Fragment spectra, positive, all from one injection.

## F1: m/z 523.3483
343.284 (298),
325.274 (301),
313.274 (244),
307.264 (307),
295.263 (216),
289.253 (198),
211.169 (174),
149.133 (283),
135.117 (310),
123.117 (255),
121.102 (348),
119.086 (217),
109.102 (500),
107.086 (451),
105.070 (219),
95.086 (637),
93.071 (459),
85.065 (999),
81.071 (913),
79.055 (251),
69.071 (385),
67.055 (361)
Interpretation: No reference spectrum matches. No confident formula. Precursor loses C6H12O6 to 343.284. By mass alone: 149.133 C11H17+, 135.117 C10H15+, 123.117 C9H15+, 121.102 C9H13+, 119.086 C9H11+, 109.102 C8H13+, 107.086 C8H11+, 105.070 C8H9+. CE 27.5.

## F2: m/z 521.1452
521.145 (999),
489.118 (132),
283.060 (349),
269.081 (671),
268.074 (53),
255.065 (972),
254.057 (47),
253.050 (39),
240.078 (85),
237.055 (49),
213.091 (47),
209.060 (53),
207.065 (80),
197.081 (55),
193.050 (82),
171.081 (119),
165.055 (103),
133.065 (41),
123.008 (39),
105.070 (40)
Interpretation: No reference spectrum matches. Tentative formulas, best first: C28H25O10+ 0.74. Under C28H25O10+: fragments: 489.118 C27H21O9+, 283.060 C16H11O5+, 269.081 C16H13O4+, 255.065 C15H11O4+, 253.050 C15H9O4+, 237.055 C15H9O3+, 213.091 C14H13O2+, 209.060 C14H9O2+, 207.065 C11H11O4+, 197.081 C10H13O4+, 193.050 C10H9O4+, 171.081 C12H11O+, 165.055 C9H9O3+, 133.065 C9H9O+, 105.070 C8H9+. Precursor loses CH4O to 489.118. CE 27.5.

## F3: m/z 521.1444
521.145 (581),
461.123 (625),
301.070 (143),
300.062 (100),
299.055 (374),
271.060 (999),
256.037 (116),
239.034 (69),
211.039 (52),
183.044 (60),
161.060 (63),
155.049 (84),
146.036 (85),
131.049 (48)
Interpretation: Likely formula C28H24O10 ([M+H]+, ion C28H25O10+). Estimated probability 0.82. CE 27.5.
Peak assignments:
  131.049: C9H7O+
  155.049: C11H7O+
  161.060: C10H9O2+
  183.044: C12H7O2+
  211.039: C13H7O3+
  256.037: C14H8O5+•
  271.060: C15H11O5+
  299.055: C16H11O6+
  300.062: C16H12O6+•
  301.070: C16H13O6+
  461.123: C26H21O8+ (C2H4O2 lost)
  521.145: C28H25O10+ (precursor)

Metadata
Source given for the study: Amorpha fruticosa
Instrument: Q Exactive
Title: Reference metabolome of Amorpha fruticosa, several tissues, redundant spectra removed
